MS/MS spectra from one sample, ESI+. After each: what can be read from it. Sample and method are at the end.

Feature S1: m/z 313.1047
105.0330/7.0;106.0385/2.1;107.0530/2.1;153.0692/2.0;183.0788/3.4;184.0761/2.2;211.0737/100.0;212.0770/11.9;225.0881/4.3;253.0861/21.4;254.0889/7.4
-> Tentative composition C18H17O5+. A better scan would help confirm this. Elutes at 270 s.

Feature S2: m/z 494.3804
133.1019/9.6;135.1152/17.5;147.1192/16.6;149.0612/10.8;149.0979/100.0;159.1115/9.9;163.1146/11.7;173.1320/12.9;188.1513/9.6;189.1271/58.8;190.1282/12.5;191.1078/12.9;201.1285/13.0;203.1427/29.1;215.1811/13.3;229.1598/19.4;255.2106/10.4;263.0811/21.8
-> By mass alone: 173.1320 C13H17+, 133.1019 C10H13+. Elutes at 334 s.

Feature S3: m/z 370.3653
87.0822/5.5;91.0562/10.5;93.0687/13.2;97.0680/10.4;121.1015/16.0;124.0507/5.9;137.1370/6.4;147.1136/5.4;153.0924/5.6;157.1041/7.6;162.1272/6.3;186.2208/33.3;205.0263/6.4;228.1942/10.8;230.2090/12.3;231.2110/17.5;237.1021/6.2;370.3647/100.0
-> By mass alone: 162.1272 C11H16N+, 121.1015 C9H13+. Elutes at 410 s.

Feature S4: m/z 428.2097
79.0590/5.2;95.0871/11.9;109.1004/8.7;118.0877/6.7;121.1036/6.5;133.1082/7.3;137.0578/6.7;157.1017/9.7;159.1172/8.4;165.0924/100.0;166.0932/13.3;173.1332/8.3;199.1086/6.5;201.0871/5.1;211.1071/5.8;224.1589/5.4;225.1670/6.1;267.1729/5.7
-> Tentative composition C21H34NO6S+. A better scan would help confirm this. Elutes at 287 s.

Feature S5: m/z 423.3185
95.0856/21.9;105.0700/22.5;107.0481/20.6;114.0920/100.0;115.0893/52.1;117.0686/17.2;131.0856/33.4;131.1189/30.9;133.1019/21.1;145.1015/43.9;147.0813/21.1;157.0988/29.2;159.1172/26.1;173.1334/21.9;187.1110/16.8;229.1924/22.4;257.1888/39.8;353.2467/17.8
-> By mass alone: 173.1334 C13H17+, 159.1172 C12H15+, 145.1015 C11H13+, 133.1019 C10H13+, 131.1189 C6H15N2O+, 131.0856 C10H11+, 114.0920 C6H12NO+, 105.0700 C8H9+, 95.0856 C7H11+. Elutes at 318 s.

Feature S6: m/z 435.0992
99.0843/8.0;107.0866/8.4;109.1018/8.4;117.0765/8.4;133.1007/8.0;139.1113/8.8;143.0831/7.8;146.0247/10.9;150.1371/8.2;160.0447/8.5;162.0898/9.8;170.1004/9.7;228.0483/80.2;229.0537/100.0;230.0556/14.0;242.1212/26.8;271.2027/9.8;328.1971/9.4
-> By mass alone: 133.1007 C10H13+, 109.1018 C8H13+, 107.0866 C8H11+. Elutes at 285 s.

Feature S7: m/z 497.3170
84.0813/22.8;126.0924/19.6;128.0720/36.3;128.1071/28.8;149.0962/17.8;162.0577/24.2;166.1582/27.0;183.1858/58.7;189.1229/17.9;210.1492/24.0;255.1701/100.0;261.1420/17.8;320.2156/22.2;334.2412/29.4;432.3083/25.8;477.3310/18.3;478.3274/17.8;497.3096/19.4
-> By mass alone: 126.0924 C7H12NO+, 84.0813 C5H10N+. Commonly read as 84.0813 (lysine or pipecolate immonium), though other structures fit. Elutes at 330 s.

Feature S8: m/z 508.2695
121.1041/12.4;122.1078/8.9;126.0226/29.0 (C2H8NO3S+);145.0265/12.7;147.1125/9.4;149.1325/8.2 (C11H17+);151.0748/100.0 (C9H11O2+);152.0793/14.6;175.1491/8.9 (C13H19+);177.1257/12.6;184.0706/24.7;191.1062/9.0 (C12H15O2+);192.1060/8.9 (C8H18NO2S+);201.1633/13.6 (C15H21+);205.1205/15.1;222.0794/9.4 (C8H16NO4S+);234.0800/9.2 (C9H16NO4S+);269.1898/9.4 (C19H25O+)
-> Tentative composition C27H42NO6S+. Estimated probability 0.81. Elutes at 369 s.

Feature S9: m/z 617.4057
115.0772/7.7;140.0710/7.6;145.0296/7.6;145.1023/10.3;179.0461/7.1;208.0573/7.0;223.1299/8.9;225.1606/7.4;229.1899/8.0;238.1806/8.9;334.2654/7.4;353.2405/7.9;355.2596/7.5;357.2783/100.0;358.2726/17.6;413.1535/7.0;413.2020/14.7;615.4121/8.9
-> By mass alone: 145.1023 C11H13+, 140.0710 C7H10NO2+. Elutes at 375 s.

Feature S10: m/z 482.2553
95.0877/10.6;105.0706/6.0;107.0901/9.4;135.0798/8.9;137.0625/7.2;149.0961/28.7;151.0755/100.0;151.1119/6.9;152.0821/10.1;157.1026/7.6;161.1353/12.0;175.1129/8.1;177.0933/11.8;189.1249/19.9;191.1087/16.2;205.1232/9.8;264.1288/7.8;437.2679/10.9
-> By mass alone: 105.0706 C8H9+. Elutes at 348 s.

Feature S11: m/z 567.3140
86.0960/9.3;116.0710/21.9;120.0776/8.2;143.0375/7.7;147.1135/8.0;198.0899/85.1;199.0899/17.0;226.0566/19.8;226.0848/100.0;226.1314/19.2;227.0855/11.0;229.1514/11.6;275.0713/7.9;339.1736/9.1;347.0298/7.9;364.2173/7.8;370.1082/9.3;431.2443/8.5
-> By mass alone: 116.0710 C5H10NO2+, 86.0960 C5H12N+. Elutes at 351 s.

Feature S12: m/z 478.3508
105.0742/9.5;107.0847/9.4 (C8H11+);125.0910/14.3;135.0854/10.6;147.1138/11.0;149.0985/15.7;149.1366/10.5;150.0970/10.4;151.0755/100.0 (C9H11O2+);161.1335/13.0 (C12H17+);173.1198/8.0;175.1081/8.9;185.1302/10.2;189.1224/22.7;191.1056/59.1 (C12H15O2+);192.1068/15.3;201.1633/15.9 (C15H21+);205.1222/17.2 (C13H17O2+)
-> Likely formula C28H44O5 ([M+NH4]+, ion C28H48NO5+). Estimated probability 0.76. Elutes at 357 s.

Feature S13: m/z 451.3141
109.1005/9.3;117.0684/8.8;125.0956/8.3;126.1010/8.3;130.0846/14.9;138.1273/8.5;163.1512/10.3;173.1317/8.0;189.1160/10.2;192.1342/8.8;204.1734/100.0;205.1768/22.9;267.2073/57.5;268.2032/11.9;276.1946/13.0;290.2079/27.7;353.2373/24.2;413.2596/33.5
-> By mass alone: 138.1273 C9H16N+, 109.1005 C8H13+. Elutes at 356 s.

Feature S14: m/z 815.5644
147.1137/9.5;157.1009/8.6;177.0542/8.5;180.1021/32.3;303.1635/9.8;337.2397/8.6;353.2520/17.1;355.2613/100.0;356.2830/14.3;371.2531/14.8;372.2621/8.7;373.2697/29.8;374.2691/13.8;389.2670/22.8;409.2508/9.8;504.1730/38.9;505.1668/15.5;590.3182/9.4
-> By mass alone: 157.1009 C12H13+. Elutes at 325 s.

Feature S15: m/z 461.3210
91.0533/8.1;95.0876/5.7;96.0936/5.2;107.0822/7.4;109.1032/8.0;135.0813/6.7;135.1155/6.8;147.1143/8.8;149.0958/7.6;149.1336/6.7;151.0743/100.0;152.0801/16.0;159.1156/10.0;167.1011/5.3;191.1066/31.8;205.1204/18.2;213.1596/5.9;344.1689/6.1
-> Tentative composition C28H45O5+. A better scan would help confirm this. Elutes at 401 s.

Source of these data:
Species: Mus musculus
Acquired on: maXis 4G
Sample: extract: methanol-water (7:3); treatment: vehicle; material: feces
Title: Bile acids gavage experiment
MassIVE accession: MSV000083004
